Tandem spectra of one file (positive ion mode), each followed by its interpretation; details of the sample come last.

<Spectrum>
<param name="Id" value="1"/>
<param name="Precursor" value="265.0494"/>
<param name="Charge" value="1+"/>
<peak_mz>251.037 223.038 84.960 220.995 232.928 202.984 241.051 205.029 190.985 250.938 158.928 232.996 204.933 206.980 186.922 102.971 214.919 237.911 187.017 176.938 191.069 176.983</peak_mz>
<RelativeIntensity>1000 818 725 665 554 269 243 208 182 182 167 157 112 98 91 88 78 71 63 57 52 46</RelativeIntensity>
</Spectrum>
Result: Precursor loses C2H2O to 223.038, C2H4O2 to 205.029. RT = 455 s

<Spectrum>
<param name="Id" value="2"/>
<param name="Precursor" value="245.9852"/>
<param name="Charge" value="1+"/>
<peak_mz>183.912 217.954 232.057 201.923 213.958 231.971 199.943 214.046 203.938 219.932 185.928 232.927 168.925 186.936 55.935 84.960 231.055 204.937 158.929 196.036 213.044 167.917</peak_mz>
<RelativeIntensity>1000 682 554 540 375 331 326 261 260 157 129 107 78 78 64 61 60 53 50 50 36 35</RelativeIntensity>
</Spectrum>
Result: Reads as inorganic or metal-containing ion. RT = 457 s

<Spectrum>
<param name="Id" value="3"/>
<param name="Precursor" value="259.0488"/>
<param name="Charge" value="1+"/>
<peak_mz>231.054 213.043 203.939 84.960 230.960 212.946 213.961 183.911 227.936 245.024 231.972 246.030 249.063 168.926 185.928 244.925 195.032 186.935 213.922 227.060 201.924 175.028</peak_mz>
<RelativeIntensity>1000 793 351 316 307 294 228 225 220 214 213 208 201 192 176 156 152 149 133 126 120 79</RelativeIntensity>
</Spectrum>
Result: Reads as inorganic or metal-containing ion. RT = 457 s

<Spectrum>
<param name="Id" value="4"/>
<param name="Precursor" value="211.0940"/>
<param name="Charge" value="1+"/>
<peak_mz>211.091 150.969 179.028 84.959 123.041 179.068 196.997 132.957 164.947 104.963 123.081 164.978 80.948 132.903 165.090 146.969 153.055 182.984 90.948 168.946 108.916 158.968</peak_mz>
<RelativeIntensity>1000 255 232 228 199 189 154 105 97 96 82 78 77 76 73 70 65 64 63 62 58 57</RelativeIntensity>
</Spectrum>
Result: Precursor loses CH4O to 179.068. RT = 457 s

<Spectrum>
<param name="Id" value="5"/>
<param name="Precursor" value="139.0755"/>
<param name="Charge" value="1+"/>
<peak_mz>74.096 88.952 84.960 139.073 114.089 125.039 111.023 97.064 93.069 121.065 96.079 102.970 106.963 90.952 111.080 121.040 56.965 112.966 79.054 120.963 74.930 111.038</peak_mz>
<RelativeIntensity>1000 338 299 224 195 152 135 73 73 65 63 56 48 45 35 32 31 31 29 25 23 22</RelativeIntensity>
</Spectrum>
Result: The ion is C8H11O2+. Possibly formed in the source. Some main peaks are unassigned, so the spectrum may be mixed. RT = 458 s

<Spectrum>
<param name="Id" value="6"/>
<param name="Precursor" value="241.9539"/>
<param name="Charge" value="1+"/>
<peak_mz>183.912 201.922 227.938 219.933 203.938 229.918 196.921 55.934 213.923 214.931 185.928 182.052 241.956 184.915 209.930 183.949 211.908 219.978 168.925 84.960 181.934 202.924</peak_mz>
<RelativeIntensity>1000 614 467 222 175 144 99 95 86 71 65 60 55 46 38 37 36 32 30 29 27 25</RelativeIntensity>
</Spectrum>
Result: Reads as inorganic or metal-containing ion. RT = 459 s

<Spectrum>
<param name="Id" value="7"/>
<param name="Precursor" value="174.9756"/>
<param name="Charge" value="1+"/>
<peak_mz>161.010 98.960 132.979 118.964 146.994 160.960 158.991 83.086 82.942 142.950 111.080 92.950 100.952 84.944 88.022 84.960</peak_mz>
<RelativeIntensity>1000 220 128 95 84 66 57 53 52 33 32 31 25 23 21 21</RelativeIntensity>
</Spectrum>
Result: Reads as inorganic or metal-containing ion. RT = 460 s

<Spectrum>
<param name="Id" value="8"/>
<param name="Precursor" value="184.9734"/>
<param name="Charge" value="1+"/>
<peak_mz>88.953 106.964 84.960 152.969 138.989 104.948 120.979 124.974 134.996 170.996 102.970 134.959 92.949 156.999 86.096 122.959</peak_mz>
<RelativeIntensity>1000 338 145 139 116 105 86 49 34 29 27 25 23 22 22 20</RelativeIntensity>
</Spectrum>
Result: Reads as inorganic or metal-containing ion. RT = 460 s

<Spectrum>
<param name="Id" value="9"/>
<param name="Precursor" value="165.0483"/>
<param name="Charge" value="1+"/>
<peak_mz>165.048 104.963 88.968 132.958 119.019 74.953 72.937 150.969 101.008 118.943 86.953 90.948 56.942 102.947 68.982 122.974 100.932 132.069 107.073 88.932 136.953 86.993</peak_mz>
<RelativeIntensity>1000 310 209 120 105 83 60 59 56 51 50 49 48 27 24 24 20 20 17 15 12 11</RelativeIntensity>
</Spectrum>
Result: Reads as inorganic or metal-containing ion. RT = 461 s

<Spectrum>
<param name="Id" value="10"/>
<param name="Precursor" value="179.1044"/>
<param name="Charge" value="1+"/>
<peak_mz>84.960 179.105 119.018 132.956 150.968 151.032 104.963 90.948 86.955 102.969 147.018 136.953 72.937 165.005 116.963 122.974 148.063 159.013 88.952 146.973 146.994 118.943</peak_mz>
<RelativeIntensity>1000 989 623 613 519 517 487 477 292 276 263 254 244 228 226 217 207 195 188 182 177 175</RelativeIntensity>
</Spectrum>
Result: Ion formula probably C9H16NaO2+. Possibly formed in the source. RT = 461 s

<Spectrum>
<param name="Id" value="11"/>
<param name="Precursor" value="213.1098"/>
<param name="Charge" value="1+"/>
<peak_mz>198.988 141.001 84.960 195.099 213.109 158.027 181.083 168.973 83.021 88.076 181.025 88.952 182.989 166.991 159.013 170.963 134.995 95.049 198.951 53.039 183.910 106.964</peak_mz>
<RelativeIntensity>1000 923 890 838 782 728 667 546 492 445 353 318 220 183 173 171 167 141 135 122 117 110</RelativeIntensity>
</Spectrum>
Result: Ion formula probably C9H18NaO4+. This spectrum alone may not be enough to confirm it. Some main peaks are unassigned, so the spectrum may be mixed. RT = 462 s

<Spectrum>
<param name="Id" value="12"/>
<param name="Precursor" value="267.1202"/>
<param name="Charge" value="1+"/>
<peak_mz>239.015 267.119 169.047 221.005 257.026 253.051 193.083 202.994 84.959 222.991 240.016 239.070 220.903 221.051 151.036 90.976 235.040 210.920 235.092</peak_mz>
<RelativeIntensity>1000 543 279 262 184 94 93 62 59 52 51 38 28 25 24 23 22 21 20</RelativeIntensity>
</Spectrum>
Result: Ion formula probably C12H20NaO5+. Some main peaks are unassigned, so the spectrum may be mixed. RT = 462 s

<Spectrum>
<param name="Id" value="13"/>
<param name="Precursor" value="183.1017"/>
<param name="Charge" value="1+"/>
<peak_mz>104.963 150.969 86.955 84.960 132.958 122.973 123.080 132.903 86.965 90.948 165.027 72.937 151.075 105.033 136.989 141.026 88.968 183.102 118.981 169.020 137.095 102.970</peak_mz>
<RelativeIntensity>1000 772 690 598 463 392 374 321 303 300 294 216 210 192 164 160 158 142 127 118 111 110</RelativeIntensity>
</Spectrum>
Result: Ion formula probably C10H15O3+. This spectrum alone may not be enough to confirm it. Some main peaks are unassigned, so the spectrum may be mixed. RT = 462 s

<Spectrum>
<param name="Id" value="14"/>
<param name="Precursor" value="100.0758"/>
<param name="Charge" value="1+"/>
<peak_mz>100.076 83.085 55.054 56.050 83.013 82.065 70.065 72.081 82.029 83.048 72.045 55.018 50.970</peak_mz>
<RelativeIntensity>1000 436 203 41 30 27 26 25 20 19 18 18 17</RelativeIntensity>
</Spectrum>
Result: The ion is C5H10NO+. RT = 462 s

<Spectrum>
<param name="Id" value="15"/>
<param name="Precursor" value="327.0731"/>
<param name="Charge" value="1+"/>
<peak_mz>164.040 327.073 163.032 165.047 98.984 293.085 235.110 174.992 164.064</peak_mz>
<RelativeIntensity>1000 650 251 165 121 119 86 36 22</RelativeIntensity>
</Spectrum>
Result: Ion formula probably C16H15N4S2+. RT = 463 s.
Peak formulas, by exact mass: m/z 327.073 C16H15N4S2+ precursor; m/z 293.085 C16H13N4S+ loss of H2S; m/z 164.040 C8H8N2S+•; m/z 163.032 C8H7N2S+

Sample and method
Species: Mus musculus
Mass spectrometer: Q Exactive HF
Study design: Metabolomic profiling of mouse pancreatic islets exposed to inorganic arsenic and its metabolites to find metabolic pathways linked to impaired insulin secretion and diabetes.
Material: pancreatic islets
Project: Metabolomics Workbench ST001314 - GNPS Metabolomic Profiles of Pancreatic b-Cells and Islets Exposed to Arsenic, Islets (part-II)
